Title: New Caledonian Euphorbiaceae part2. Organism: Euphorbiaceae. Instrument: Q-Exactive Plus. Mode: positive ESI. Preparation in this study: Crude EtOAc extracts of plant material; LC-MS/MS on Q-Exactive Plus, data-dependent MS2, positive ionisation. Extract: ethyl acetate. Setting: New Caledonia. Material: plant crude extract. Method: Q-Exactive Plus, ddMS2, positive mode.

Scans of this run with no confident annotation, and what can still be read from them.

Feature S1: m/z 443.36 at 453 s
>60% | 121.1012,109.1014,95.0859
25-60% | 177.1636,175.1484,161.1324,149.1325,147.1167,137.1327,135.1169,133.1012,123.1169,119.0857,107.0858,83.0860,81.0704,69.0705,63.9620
Low-mass fragments fit 137.1327 C10H17+, 119.0857 C9H11+, 109.1014 C8H13+, 107.0858 C8H11+, 95.0859 C7H11+, 83.0860 C6H11+, 81.0704 C6H9+, 69.0705 C5H9+.

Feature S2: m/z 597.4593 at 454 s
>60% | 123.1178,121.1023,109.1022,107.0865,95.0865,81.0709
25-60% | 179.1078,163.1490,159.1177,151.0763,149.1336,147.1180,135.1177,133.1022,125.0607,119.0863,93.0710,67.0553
Low-mass fragments fit 163.1490 C12H19+, 125.0607 C7H9O2+, 119.0863 C9H11+, 109.1022 C8H13+, 107.0865 C8H11+, 95.0865 C7H11+, 93.0710 C7H9+, 81.0709 C6H9+, 67.0553 C5H7+.

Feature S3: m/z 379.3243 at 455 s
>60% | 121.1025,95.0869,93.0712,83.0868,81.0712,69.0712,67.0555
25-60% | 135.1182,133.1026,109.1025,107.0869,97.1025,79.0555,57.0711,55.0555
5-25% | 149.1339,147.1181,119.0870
Low-mass fragments fit 119.0870 C9H11+, 109.1025 C8H13+, 107.0869 C8H11+, 97.1025 C7H13+, 95.0869 C7H11+, 93.0712 C7H9+, 83.0868 C6H11+, 81.0712 C6H9+, 79.0555 C6H7+, 69.0712 C5H9+, 67.0555 C5H7+, 57.0711 C4H9+, 55.0555 C4H7+.

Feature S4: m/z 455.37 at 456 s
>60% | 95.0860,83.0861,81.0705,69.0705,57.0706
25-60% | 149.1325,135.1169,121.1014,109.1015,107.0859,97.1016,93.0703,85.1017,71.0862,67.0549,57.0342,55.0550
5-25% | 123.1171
Low-mass fragments fit 109.1015 C8H13+, 107.0859 C8H11+, 97.1016 C7H13+, 95.0860 C7H11+, 93.0703 C7H9+, 85.1017 C6H13+, 83.0861 C6H11+, 81.0705 C6H9+, 71.0862 C5H11+, 69.0705 C5H9+, 67.0549 C5H7+, 57.0706 C4H9+, 57.0342 C3H5O+, 55.0550 C4H7+.

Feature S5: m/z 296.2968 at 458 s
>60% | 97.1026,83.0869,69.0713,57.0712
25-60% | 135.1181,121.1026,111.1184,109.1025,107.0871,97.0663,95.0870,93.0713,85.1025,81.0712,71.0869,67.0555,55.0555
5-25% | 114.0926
Low-mass fragments fit 114.0926 C6H12NO+, 109.1025 C8H13+, 85.1025 C6H13+, 81.0712 C6H9+, 67.0555 C5H7+.

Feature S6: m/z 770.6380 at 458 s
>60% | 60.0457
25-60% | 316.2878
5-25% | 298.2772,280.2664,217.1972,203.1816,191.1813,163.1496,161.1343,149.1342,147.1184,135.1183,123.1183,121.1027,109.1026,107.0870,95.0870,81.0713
Low-mass fragments fit 163.1496 C12H19+.

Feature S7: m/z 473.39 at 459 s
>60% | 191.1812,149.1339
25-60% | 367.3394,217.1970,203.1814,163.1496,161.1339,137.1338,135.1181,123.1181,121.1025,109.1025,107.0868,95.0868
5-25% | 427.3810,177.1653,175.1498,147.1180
Low-mass fragments fit 163.1496 C12H19+, 137.1338 C10H17+, 109.1025 C8H13+, 107.0868 C8H11+, 95.0868 C7H11+.

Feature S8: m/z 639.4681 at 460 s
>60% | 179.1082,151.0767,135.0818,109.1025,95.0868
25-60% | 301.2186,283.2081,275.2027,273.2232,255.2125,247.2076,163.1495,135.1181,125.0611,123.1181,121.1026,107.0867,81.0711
Low-mass fragments fit 163.1495 C12H19+, 151.0767 C9H11O2+, 135.0818 C9H11O+, 125.0611 C7H9O2+, 109.1025 C8H13+, 107.0867 C8H11+, 95.0868 C7H11+, 81.0711 C6H9+.

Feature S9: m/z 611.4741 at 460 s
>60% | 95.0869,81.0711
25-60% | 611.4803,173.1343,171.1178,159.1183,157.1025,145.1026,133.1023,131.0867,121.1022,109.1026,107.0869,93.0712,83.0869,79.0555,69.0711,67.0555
Low-mass fragments fit 171.1178 C13H15+, 157.1025 C12H13+, 131.0867 C10H11+, 109.1026 C8H13+, 107.0869 C8H11+, 95.0869 C7H11+, 93.0712 C7H9+, 83.0869 C6H11+, 81.0711 C6H9+, 79.0555 C6H7+, 69.0711 C5H9+, 67.0555 C5H7+.

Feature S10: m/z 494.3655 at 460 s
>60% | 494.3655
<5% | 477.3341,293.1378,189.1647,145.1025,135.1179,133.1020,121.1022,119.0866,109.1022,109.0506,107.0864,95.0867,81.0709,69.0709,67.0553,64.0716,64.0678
Low-mass fragments fit 119.0866 C9H11+, 109.1022 C8H13+, 107.0864 C8H11+, 95.0867 C7H11+, 81.0709 C6H9+, 69.0709 C5H9+, 67.0553 C5H7+.

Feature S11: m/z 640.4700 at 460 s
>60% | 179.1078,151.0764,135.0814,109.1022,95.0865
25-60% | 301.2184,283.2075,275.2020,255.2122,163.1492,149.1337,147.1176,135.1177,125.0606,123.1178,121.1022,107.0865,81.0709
Low-mass fragments fit 163.1492 C12H19+, 135.0814 C9H11O+, 125.0606 C7H9O2+, 109.1022 C8H13+, 107.0865 C8H11+, 95.0865 C7H11+, 81.0709 C6H9+.

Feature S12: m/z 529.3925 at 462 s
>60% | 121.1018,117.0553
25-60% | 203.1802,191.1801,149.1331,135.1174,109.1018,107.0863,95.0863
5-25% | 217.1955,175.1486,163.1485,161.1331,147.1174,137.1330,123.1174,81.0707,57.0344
Low-mass fragments fit 163.1485 C12H19+, 137.1330 C10H17+, 117.0553 C5H9O3+, 109.1018 C8H13+, 107.0863 C8H11+, 95.0863 C7H11+, 81.0707 C6H9+, 57.0344 C3H5O+.

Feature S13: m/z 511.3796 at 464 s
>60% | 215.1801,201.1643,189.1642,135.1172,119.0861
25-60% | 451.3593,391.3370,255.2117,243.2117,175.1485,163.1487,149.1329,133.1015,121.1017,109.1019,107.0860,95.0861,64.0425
Low-mass fragments fit 163.1487 C12H19+, 119.0861 C9H11+, 109.1019 C8H13+, 107.0860 C8H11+, 95.0861 C7H11+.

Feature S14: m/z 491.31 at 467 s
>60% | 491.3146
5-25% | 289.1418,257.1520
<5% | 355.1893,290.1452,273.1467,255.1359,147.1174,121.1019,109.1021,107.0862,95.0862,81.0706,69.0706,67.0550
Low-mass fragments fit 109.1021 C8H13+, 107.0862 C8H11+, 95.0862 C7H11+, 81.0706 C6H9+, 69.0706 C5H9+, 67.0550 C5H7+.

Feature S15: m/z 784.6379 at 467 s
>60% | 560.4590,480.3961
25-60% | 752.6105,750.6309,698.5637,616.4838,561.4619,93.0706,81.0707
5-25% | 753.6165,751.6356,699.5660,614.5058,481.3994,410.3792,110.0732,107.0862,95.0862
Low-mass fragments fit 107.0862 C8H11+, 95.0862 C7H11+, 93.0706 C7H9+, 81.0707 C6H9+.

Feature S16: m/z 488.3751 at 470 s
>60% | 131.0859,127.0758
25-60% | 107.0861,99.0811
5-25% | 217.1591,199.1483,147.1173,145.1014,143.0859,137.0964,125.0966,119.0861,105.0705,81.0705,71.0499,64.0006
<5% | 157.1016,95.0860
Low-mass fragments fit 143.0859 C11H11+, 131.0859 C10H11+, 119.0861 C9H11+, 107.0861 C8H11+, 105.0705 C8H9+, 81.0705 C6H9+, 71.0499 C4H7O+.

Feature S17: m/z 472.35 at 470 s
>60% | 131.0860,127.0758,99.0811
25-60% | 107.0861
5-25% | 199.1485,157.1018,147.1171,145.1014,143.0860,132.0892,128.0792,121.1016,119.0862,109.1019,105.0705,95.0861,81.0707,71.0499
Low-mass fragments fit 157.1018 C12H13+, 143.0860 C11H11+, 131.0860 C10H11+, 119.0862 C9H11+, 109.1019 C8H13+, 107.0861 C8H11+, 105.0705 C8H9+, 99.0811 C6H11O+, 95.0861 C7H11+, 81.0707 C6H9+, 71.0499 C4H7O+.

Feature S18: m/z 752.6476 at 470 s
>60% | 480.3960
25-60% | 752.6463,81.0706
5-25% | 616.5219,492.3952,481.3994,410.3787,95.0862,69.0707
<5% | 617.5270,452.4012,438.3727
Low-mass fragments fit 95.0862 C7H11+, 81.0706 C6H9+, 69.0707 C5H9+.

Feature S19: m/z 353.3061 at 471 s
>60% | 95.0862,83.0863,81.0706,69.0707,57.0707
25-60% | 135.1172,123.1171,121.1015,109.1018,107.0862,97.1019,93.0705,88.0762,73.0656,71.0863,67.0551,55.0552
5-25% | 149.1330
Low-mass fragments fit 109.1018 C8H13+, 107.0862 C8H11+, 97.1019 C7H13+, 95.0862 C7H11+, 93.0705 C7H9+, 88.0762 C4H10NO+, 83.0863 C6H11+, 81.0706 C6H9+, 73.0656 C4H9O+, 71.0863 C5H11+, 69.0707 C5H9+, 67.0551 C5H7+, 57.0707 C4H9+, 55.0552 C4H7+.

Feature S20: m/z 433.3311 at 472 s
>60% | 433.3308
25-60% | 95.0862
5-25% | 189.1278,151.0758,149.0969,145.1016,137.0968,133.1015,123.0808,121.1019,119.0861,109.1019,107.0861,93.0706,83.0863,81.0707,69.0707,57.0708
Low-mass fragments fit 149.0969 C10H13O+, 119.0861 C9H11+, 109.1019 C8H13+, 107.0861 C8H11+, 95.0862 C7H11+, 93.0706 C7H9+, 83.0863 C6H11+, 81.0707 C6H9+, 69.0707 C5H9+, 57.0708 C4H9+.

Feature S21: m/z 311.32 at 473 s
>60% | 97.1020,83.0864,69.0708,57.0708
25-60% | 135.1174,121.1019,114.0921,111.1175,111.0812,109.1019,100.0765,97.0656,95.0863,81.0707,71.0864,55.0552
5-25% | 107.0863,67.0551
Low-mass fragments fit 111.1175 C8H15+, 111.0812 C7H11O+, 109.1019 C8H13+, 107.0863 C8H11+, 100.0765 C5H10NO+, 97.1020 C7H13+, 97.0656 C6H9O+, 95.0863 C7H11+, 83.0864 C6H11+, 81.0707 C6H9+, 71.0864 C5H11+, 69.0708 C5H9+, 67.0551 C5H7+, 57.0708 C4H9+, 55.0552 C4H7+.

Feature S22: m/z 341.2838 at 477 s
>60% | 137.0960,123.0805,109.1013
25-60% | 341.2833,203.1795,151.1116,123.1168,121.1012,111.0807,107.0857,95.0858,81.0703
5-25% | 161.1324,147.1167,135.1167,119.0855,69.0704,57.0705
Low-mass fragments fit 119.0855 C9H11+, 109.1013 C8H13+, 107.0857 C8H11+, 95.0858 C7H11+, 81.0703 C6H9+, 69.0704 C5H9+, 57.0705 C4H9+.

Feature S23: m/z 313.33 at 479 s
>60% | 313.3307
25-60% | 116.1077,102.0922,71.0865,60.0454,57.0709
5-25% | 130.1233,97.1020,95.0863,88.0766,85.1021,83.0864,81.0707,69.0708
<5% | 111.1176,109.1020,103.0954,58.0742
C20H42NO+; most likely C20H41NO as [M+H]+. No structure assigned. What was isolated is the M+1 isotope of that ion. (p = 0.71)

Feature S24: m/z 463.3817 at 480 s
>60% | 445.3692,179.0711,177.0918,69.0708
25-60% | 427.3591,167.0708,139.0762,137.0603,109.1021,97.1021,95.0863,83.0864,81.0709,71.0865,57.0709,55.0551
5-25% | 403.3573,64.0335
Low-mass fragments fit 109.1021 C8H13+, 97.1021 C7H13+, 95.0863 C7H11+, 83.0864 C6H11+, 81.0709 C6H9+, 71.0865 C5H11+, 69.0708 C5H9+, 57.0709 C4H9+, 55.0551 C4H7+.

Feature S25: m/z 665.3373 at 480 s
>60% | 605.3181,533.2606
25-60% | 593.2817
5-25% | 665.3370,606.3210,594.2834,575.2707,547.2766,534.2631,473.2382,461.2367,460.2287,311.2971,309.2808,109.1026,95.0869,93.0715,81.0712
Low-mass fragments fit 109.1026 C8H13+, 95.0869 C7H11+, 81.0712 C6H9+.
